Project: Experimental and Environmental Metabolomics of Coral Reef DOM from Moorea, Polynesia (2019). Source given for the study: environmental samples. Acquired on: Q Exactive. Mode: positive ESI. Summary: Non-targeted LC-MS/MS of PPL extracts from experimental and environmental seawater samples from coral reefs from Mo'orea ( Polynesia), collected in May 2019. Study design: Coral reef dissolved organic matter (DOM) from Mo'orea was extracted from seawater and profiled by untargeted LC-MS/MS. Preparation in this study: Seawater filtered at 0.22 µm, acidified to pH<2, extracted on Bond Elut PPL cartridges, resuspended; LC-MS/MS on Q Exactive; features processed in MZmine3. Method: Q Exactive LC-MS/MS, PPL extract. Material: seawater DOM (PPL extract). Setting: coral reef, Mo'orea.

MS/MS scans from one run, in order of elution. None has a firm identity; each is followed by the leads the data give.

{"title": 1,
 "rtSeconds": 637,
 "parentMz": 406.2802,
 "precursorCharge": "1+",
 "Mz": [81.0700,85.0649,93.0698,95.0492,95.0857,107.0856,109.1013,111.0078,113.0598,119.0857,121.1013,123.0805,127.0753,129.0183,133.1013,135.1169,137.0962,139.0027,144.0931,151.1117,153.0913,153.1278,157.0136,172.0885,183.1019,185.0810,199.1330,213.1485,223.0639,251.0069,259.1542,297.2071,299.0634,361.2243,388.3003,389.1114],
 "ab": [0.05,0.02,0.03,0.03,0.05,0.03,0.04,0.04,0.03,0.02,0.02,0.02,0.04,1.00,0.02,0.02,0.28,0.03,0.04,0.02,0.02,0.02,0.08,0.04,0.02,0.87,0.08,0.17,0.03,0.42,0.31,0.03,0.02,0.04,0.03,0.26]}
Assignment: Tentatively CCCCCCOC(=O)C(O)(CC(=O)OCCCC)CC(=O)OCCCC or a related isomer (C20H36O7, [M+NH4]+). Estimated probability 0.53.
Peak assignments: 259.1542 = C13H23O5+; 213.1485 = C12H21O3+; 199.1330 = C11H19O3+; 185.0810 = C9H13O4+; 157.0136 = C6H5O5+; 137.0962 = C9H13O+; 129.0183 = C5H5O4+; 127.0753 = C7H11O2+; 109.1013 = C8H13+; 95.0857 = C7H11+; 81.0700 = C6H9+
Possible structures for C20H36O7 [M+NH4]+ (probability): CCCCCCOC(=O)C(O)(CC(=O)OCCCC)CC(=O)OCCCC (0.25); CCCCCCOC(=O)CC(O)(CC(=O)OCCCC)C(=O)OCCCC (in silico) (0.10); something else (0.65)

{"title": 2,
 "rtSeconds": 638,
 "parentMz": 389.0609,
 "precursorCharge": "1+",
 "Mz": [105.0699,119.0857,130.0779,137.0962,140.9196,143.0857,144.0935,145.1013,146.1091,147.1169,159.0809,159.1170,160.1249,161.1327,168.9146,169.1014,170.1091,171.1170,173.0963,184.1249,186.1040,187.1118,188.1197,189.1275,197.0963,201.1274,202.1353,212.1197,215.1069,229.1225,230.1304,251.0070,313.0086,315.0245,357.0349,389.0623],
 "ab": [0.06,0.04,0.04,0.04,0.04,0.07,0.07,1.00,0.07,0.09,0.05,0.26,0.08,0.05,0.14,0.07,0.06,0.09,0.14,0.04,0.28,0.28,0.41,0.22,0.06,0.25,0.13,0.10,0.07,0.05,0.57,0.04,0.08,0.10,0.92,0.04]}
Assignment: Mass differences fit CH4O to 357.0349. Ranked ion formulas (unconfirmed): C17H18BrN4O2+ (96% of fragment height). The first would be C17H17BrN4O2 as [M+H]+. Under C17H18BrN4O2+: assigned ions: 357.0349 C16H14BrN4O+, 315.0245 C14H12BrN4+, 313.0086 C14H10BrN4+, 229.1225 C15H17O2+, 215.1069 C14H15O2+, 201.1274 C14H17O+, 197.0963 C14H13O+, 189.1275 C13H17O+, 187.1118 C13H15O+, 173.0963 C12H13O+, 171.1170 C13H15+, 169.1014 C13H13+, 159.1170 C12H15+, 159.0809 C11H11O+, 147.1169 C11H15+, 145.1013 C11H13+, 143.0857 C11H11+, 105.0699 C8H9+. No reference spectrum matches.

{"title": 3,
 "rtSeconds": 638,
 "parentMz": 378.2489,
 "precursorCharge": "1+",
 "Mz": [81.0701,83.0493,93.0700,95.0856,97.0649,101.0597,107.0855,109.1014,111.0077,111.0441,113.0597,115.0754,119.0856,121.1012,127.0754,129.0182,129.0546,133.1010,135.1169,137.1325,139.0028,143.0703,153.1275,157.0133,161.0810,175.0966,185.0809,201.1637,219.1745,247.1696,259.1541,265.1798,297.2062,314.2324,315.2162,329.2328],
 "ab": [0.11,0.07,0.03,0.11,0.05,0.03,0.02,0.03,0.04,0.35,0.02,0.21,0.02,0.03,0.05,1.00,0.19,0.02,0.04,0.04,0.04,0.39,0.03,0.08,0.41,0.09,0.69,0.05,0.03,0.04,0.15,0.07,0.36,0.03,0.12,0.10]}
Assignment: [M+NH4]+ of C18H32O7; best candidate, uncertain: Tributyl citrate, CCCCOC(=O)CC(O)(CC(=O)OCCCC)C(=O)OCCCC. Estimated probability 0.59.
Peak assignments: 315.2162 = C17H31O5+ (loss of CH5NO2); 297.2062 = C17H29O4+ (loss of CH7NO3); 265.1798 = C16H25O3+; 259.1541 = C13H23O5+; 201.1637 = C15H21+; 185.0809 = C9H13O4+; 175.0966 = C8H15O4+; 161.0810 = C7H13O4+; 157.0133 = C6H5O5+; 143.0703 = C7H11O3+; 135.1169 = C10H15+; 129.0546 = C6H9O3+; 129.0182 = C5H5O4+; 127.0754 = C7H11O2+; 115.0754 = C6H11O2+; 111.0441 = C6H7O2+; 111.0077 = C5H3O3+; 97.0649 = C6H9O+; 95.0856 = C7H11+; 83.0493 = C5H7O+; 81.0701 = C6H9+
Possible structures for C18H32O7 [M+NH4]+ (probability): Tributyl citrate, CCCCOC(=O)CC(O)(CC(=O)OCCCC)C(=O)OCCCC (0.59); tris(2-methylpropyl) 2-hydroxypropane-1,2,3-tricarboxylate, CC(C)COC(=O)CC(O)(CC(=O)OCC(C)C)C(=O)OCC(C)C (0.10); CCCCOC(=O)CC(O)(CC(=O)OCC(C)C)C(=O)OCC(C)C (0.04); something else (0.27)

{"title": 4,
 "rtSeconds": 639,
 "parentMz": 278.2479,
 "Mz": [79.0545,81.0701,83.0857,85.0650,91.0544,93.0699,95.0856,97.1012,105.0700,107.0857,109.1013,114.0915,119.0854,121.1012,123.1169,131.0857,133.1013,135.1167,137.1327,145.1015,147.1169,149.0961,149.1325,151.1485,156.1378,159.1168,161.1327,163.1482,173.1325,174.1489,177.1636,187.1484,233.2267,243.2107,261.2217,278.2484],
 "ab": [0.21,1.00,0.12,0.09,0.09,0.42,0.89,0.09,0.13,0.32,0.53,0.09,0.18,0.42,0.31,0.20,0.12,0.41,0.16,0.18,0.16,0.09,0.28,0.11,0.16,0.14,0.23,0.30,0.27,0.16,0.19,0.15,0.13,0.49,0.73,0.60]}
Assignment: Likely the lipid FA 18:3 amide (C18H31NO, [M+H]+). Estimated probability 0.76.
Peak assignments: 278.2484 = C18H32NO+ (precursor); 261.2217 = C18H29O+ (loss of NH3); 243.2107 = C18H27+ (loss of H2O + NH3); 233.2267 = C17H29+ (loss of CH3NO); 177.1636 = C13H21+; 163.1482 = C12H19+; 161.1327 = C12H17+; 156.1378 = C9H18NO+; 151.1485 = C11H19+; 149.1325 = C11H17+; 149.0961 = C10H13O+; 147.1169 = C11H15+; 145.1015 = C11H13+; 137.1327 = C10H17+; 135.1167 = C10H15+; 133.1013 = C10H13+; 131.0857 = C10H11+; 123.1169 = C9H15+; 121.1012 = C9H13+; 119.0854 = C9H11+; 114.0915 = C6H12NO+; 109.1013 = C8H13+; 107.0857 = C8H11+; 105.0700 = C8H9+; 97.1012 = C7H13+; 95.0856 = C7H11+; 93.0699 = C7H9+; 91.0544 = C7H7+; 85.0650 = C5H9O+; 83.0857 = C6H11+; 81.0701 = C6H9+; 79.0545 = C6H7+

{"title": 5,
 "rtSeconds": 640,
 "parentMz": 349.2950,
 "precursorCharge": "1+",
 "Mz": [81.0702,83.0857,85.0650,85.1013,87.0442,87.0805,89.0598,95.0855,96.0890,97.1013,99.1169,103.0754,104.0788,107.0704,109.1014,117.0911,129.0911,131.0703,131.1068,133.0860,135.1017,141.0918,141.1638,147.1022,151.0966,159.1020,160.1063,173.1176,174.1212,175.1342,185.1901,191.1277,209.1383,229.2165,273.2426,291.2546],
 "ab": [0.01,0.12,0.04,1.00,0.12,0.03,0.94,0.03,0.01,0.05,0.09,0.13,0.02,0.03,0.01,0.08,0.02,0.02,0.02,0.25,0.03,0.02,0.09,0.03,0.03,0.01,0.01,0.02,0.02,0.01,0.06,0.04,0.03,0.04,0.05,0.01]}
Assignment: Ion C19H41O5+, likely [M+H]+ of C19H40O5; structure open. Estimated probability 1.00.
Peak assignments: 273.2426 = C16H33O3+ (loss of C3H8O2); 185.1901 = C12H25O+; 141.1638 = C10H21+; 117.0911 = C6H13O2+; 103.0754 = C5H11O2+; 99.1169 = C7H15+; 97.1013 = C7H13+; 87.0442 = C4H7O2+; 85.1013 = C6H13+; 85.0650 = C5H9O+; 83.0857 = C6H11+
Possible structures for C19H40O5 [M+H]+ (probability): CCCCCCCCCCOCCOCCOCCOCC(C)O (in silico) (0.08); CCCCCCCCCCOCC(C)OCCOCCOCCO (in silico) (0.03); CCCCCCCCCCOCCOCCOCCOCCCO (in silico) (0.03); something else (0.86)

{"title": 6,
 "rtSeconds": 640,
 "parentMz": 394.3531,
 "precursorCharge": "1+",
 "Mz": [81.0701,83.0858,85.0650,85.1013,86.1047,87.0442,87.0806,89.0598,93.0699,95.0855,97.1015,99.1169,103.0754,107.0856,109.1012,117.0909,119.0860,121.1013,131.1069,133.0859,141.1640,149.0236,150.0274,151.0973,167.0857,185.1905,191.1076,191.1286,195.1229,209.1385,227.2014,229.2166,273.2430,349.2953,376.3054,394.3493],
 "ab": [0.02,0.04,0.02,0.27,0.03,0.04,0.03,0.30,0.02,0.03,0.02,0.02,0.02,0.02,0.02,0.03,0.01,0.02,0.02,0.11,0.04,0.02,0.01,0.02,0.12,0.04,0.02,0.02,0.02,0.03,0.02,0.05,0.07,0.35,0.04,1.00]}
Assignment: Mass differences fit C2H7N to 349.2953. By mass alone: 141.1640 C10H21+, 133.0859 C6H13O3+, 131.1069 C7H15O2+, 117.0909 C6H13O2+, 109.1012 C8H13+, 107.0856 C8H11+, 103.0754 C5H11O2+, 99.1169 C7H15+, 95.0855 C7H11+, 93.0699 C7H9+, 89.0598 C4H9O2+, 87.0806 C5H11O+, 87.0442 C4H7O2+, 85.1013 C6H13+, 83.0858 C6H11+, 81.0701 C6H9+. Often a marker: 133.0859 (polyethylene glycol unit), 89.0598 (polyethylene glycol unit); isomers are possible. Formula: undetermined. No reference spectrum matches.

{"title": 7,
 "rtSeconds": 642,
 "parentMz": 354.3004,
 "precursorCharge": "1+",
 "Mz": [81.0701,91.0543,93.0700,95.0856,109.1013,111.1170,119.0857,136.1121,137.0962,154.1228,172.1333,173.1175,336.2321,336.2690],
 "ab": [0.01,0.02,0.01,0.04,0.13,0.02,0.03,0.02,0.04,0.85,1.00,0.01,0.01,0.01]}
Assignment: Tentatively 2-[1-[(dodecanoylamino)methyl]cyclohexyl]acetic acid, CCCCCCCCCCCC(=O)NCC1(CC(=O)O)CCCCC1 or a related isomer (C21H39NO3, [M+H]+). Estimated probability 0.50.
Peak assignments: 172.1333 = C9H18NO2+; 154.1228 = C9H16NO+; 137.0962 = C9H13O+; 109.1013 = C8H13+
Possible structures for C21H39NO3 [M+H]+ (probability): 2-[1-[(dodecanoylamino)methyl]cyclohexyl]acetic acid, CCCCCCCCCCCC(=O)NCC1(CC(=O)O)CCCCC1 (0.50); something else (0.50)

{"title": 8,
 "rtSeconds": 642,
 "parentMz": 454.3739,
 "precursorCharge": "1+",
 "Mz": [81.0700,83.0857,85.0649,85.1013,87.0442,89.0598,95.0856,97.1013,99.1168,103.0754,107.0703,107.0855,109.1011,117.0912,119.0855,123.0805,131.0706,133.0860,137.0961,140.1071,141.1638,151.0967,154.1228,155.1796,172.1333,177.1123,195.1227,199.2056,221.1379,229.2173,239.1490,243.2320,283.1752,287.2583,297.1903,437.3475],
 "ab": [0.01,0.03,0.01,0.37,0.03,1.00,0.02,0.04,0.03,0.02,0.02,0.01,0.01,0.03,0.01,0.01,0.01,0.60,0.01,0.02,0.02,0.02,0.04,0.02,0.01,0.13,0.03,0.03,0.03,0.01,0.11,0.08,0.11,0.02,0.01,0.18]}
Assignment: Tentatively CCCCCCCCCCCOCCOCCOCCOCCOCCOCCO or a related isomer (C23H48O7, [M+NH4]+). Estimated probability 0.66.
Peak assignments: 437.3475 = C23H49O7+ (loss of NH3); 283.1752 = C12H27O7+; 243.2320 = C15H31O2+; 239.1490 = C10H23O6+; 177.1123 = C8H17O4+; 133.0860 = C6H13O3+; 89.0598 = C4H9O2+; 85.1013 = C6H13+
Possible structures for C23H48O7 [M+NH4]+ (probability): CCCCCCCCCCCOCCOCCOCCOCCOCCOCCO (0.66); something else (0.34)

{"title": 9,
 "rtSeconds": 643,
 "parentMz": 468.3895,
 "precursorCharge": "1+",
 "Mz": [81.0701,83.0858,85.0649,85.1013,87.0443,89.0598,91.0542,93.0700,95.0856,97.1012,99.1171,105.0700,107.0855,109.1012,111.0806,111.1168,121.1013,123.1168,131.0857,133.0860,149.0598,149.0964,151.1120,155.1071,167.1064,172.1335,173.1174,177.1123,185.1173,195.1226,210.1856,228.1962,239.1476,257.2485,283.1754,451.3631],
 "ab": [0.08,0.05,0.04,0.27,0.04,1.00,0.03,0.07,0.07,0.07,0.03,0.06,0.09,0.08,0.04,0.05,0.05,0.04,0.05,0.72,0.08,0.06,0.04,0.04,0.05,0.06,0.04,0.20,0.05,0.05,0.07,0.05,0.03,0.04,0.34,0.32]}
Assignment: Ion C24H54NO7+, likely [M+NH4]+ of C24H50O7; structure open. Estimated probability 0.78.
Peak assignments: 451.3631 = C24H51O7+ (loss of NH3); 283.1754 = C12H27O7+; 228.1962 = C13H26NO2+; 210.1856 = C13H24NO+; 195.1226 = C8H19O5+; 185.1173 = C10H17O3+; 173.1174 = C9H17O3+; 172.1335 = C9H18NO2+; 167.1064 = C10H15O2+; 155.1071 = C9H15O2+; 151.1120 = C10H15O+; 149.0964 = C10H13O+; 149.0598 = C9H9O2+; 131.0857 = C10H11+; 121.1013 = C9H13+; 111.1168 = C8H15+; 109.1012 = C8H13+; 107.0855 = C8H11+; 105.0700 = C8H9+; 97.1012 = C7H13+; 95.0856 = C7H11+; 93.0700 = C7H9+; 87.0443 = C4H7O2+; 85.1013 = C6H13+; 85.0649 = C5H9O+; 83.0858 = C6H11+; 81.0701 = C6H9+
Possible structures for C24H50O7 [M+NH4]+ (probability): Hexaethylene glycol monododecyl ether, CCCCCCCCCCCCOCCOCCOCCOCCOCCOCCO (0.38); CCCCCCCCCCC(C)OCCOCCOCCOCCOCCOCCO (in silico) (0.05); something else (0.57)

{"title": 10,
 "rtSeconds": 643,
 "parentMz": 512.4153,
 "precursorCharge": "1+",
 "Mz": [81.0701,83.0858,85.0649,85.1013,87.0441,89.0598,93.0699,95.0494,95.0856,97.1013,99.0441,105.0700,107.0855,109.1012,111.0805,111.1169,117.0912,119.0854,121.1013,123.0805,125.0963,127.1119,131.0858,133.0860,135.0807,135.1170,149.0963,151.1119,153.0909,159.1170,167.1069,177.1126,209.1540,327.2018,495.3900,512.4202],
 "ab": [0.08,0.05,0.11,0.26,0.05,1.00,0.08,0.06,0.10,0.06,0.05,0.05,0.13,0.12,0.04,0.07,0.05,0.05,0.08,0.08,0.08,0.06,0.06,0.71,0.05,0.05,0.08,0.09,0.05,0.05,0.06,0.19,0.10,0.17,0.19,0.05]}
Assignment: Tentatively Dodecylheptaglycol, CCCCCCCCCCCCOCCOCCOCCOCCOCCOCCOCCO or a related isomer (C26H54O8, [M+NH4]+). Estimated probability 0.64.
Peak assignments: 512.4202 = C26H58NO8+ (precursor); 495.3900 = C26H55O8+ (loss of NH3); 327.2018 = C14H31O8+; 209.1540 = C13H21O2+; 177.1126 = C8H17O4+; 167.1069 = C10H15O2+; 159.1170 = C12H15+; 153.0909 = C9H13O2+; 151.1119 = C10H15O+; 149.0963 = C10H13O+; 135.1170 = C10H15+; 135.0807 = C9H11O+; 133.0860 = C6H13O3+; 131.0858 = C10H11+; 127.1119 = C8H15O+; 125.0963 = C8H13O+; 123.0805 = C8H11O+; 121.1013 = C9H13+; 119.0854 = C9H11+; 117.0912 = C6H13O2+; 111.1169 = C8H15+; 111.0805 = C7H11O+; 109.1012 = C8H13+; 107.0855 = C8H11+; 105.0700 = C8H9+; 99.0441 = C5H7O2+; 97.1013 = C7H13+; 95.0856 = C7H11+; 95.0494 = C6H7O+; 93.0699 = C7H9+; 89.0598 = C4H9O2+; 87.0441 = C4H7O2+; 85.1013 = C6H13+; 85.0649 = C5H9O+; 83.0858 = C6H11+; 81.0701 = C6H9+
Possible structures for C26H54O8 [M+NH4]+ (probability): Dodecylheptaglycol, CCCCCCCCCCCCOCCOCCOCCOCCOCCOCCOCCO (0.64); something else (0.36)

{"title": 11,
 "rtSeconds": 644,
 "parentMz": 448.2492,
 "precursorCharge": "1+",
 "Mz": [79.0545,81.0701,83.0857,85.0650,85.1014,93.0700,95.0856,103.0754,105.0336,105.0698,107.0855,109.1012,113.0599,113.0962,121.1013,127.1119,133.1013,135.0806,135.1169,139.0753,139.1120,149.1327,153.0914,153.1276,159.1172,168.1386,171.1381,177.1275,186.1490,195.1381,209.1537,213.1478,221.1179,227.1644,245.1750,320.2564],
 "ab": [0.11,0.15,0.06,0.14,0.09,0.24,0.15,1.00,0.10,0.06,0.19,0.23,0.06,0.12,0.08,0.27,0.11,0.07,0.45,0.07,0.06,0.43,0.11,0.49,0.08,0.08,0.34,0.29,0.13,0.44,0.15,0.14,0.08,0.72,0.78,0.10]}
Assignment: By mass alone: 171.1381 C10H19O2+, 168.1386 C10H18NO+, 159.1172 C12H15+, 153.1276 C10H17O+, 153.0914 C9H13O2+, 149.1327 C11H17+, 139.1120 C9H15O+, 135.1169 C10H15+, 135.0806 C9H11O+, 133.1013 C10H13+, 127.1119 C8H15O+, 121.1013 C9H13+, 113.0962 C7H13O+, 113.0599 C6H9O2+, 109.1012 C8H13+, 107.0855 C8H11+, 105.0698 C8H9+, 103.0754 C5H11O2+, 95.0856 C7H11+, 93.0700 C7H9+, 85.1014 C6H13+, 85.0650 C5H9O+, 83.0857 C6H11+, 81.0701 C6H9+, 79.0545 C6H7+. Ranked ion formulas (unconfirmed): C28H34NO4+ (97% of fragment height). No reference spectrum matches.

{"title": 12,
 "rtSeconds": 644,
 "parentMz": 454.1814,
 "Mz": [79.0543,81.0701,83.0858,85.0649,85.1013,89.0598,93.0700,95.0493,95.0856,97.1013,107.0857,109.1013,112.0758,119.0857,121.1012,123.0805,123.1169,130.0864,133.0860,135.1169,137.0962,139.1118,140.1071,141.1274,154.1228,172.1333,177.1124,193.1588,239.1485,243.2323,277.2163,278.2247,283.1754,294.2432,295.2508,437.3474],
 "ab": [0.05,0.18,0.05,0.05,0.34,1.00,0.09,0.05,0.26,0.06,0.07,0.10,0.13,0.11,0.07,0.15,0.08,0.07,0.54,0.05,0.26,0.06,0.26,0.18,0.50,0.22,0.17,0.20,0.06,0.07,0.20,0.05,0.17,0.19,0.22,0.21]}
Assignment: By mass alone: 172.1333 C9H18NO2+, 154.1228 C9H16NO+, 141.1274 C9H17O+, 140.1071 C8H14NO+, 139.1118 C9H15O+, 137.0962 C9H13O+, 133.0860 C6H13O3+, 130.0864 C6H12NO2+, 123.1169 C9H15+, 123.0805 C8H11O+, 121.1012 C9H13+, 119.0857 C9H11+, 112.0758 C6H10NO+, 109.1013 C8H13+, 107.0857 C8H11+, 97.1013 C7H13+, 95.0856 C7H11+, 93.0700 C7H9+, 89.0598 C4H9O2+, 85.1013 C6H13+, 85.0649 C5H9O+, 83.0858 C6H11+, 81.0701 C6H9+. Often a marker: 133.0860 (polyethylene glycol unit), 89.0598 (polyethylene glycol unit); isomers are possible. Ranked ion formulas (unconfirmed): C16H34NNaO10P+ (86% of fragment height). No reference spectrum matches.

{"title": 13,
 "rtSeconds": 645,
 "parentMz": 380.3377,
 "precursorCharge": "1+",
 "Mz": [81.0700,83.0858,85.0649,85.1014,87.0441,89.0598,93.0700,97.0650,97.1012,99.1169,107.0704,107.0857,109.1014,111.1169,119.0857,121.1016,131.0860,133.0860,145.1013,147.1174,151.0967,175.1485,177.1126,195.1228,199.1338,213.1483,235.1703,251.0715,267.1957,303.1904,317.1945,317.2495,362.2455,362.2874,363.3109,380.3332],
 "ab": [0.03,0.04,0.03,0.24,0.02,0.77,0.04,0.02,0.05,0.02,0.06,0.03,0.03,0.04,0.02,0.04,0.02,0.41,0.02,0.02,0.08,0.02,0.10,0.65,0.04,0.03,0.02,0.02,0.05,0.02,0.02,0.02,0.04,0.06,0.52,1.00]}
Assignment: Mass differences fit NH3 to 363.3109. By mass alone: 151.0967 C6H15O4+, 133.0860 C6H13O3+, 107.0704 C4H11O3+, 97.1012 C7H13+, 89.0598 C4H9O2+, 85.1014 C6H13+, 83.0858 C6H11+. Often a marker: 133.0860 (polyethylene glycol unit), 89.0598 (polyethylene glycol unit); isomers are possible. Formula: undetermined. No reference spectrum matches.

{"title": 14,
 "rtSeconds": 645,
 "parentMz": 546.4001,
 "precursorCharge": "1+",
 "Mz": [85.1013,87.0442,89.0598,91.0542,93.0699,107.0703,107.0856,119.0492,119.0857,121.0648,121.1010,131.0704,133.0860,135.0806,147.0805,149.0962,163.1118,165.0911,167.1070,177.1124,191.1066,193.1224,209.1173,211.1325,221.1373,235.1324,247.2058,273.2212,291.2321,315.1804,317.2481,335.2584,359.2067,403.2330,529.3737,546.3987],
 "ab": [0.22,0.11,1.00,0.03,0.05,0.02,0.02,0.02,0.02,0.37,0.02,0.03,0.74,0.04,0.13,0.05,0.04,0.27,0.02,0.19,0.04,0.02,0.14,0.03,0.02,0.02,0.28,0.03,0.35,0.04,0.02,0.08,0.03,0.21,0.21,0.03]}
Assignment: Tentatively CCCCCCCCCc1ccc(OCCOCCOCCOCCOCCOCCOCCO)cc1 or a related isomer (C29H52O8, [M+NH4]+). Estimated probability 0.52.
Peak assignments: 546.3987 = C29H56NO8+ (precursor); 529.3737 = C29H53O8+ (loss of NH3); 403.2330 = C20H35O8+; 291.2321 = C19H31O2+; 247.2058 = C17H27O+; 209.1173 = C12H17O3+; 165.0911 = C10H13O2+; 163.1118 = C11H15O+; 149.0962 = C10H13O+; 147.0805 = C10H11O+; 121.0648 = C8H9O+; 93.0699 = C7H9+; 87.0442 = C4H7O2+; 85.1013 = C6H13+
Possible structures for C29H52O8 [M+NH4]+ (probability): CCCCCCCCCc1ccc(OCCOCCOCCOCCOCCOCCOCCO)cc1 (0.22); CCCCCCC(C)(C)c1ccc(OCCOCCOCCOCCOCCOCCOCCO)cc1 (0.18); something else (0.60)

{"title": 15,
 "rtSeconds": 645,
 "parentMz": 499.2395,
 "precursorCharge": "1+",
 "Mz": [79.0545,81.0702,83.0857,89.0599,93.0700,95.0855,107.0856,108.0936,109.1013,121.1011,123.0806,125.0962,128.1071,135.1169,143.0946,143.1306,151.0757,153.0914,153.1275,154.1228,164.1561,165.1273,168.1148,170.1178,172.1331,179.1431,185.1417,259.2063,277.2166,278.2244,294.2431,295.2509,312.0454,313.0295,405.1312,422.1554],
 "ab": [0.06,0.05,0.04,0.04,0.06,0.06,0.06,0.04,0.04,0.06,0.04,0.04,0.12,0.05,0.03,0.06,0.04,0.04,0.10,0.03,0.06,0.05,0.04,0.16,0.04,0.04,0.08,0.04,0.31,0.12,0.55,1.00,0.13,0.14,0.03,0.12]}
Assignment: By mass alone: 170.1178 C9H16NO2+, 153.1275 C10H17O+, 135.1169 C10H15+, 128.1071 C7H14NO+, 121.1011 C9H13+, 107.0856 C8H11+, 95.0855 C7H11+, 93.0700 C7H9+, 81.0702 C6H9+, 79.0545 C6H7+. Formula: undetermined. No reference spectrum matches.

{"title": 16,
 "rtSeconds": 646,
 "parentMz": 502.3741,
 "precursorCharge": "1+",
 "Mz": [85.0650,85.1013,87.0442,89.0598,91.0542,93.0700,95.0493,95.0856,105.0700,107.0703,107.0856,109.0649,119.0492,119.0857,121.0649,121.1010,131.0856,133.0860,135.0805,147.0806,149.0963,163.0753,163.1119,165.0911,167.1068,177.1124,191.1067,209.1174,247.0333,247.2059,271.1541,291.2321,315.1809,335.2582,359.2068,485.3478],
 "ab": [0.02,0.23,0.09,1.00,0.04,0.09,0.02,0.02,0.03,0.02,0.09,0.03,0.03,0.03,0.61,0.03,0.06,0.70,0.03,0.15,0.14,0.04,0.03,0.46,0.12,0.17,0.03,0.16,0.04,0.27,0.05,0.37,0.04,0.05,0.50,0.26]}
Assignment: Tentatively CCCCCCCCCc1ccc(OCCOCCOCCOCCOCCOCCO)cc1 or a related isomer (C27H48O7, [M+NH4]+). Likely class: Benzene and substituted derivatives. Estimated probability 0.51.
Peak assignments: 485.3478 = C27H49O7+ (loss of NH3); 359.2068 = C18H31O7+; 315.1809 = C16H27O6+; 271.1541 = C14H23O5+; 247.2059 = C17H27O+; 209.1174 = C12H17O3+; 167.1068 = C10H15O2+; 165.0911 = C10H13O2+; 163.0753 = C10H11O2+; 149.0963 = C10H13O+; 147.0806 = C10H11O+; 131.0856 = C10H11+; 121.0649 = C8H9O+; 107.0856 = C8H11+; 93.0700 = C7H9+; 87.0442 = C4H7O2+; 85.1013 = C6H13+
Possible structures for C27H48O7 [M+NH4]+ (probability): CCCCCCC(C)(C)c1ccc(OCCOCCOCCOCCOCCOCCO)cc1 (0.21); CCCCCCCCCc1ccc(OCCOCCOCCOCCOCCOCCO)cc1 (0.14); something else (0.65)
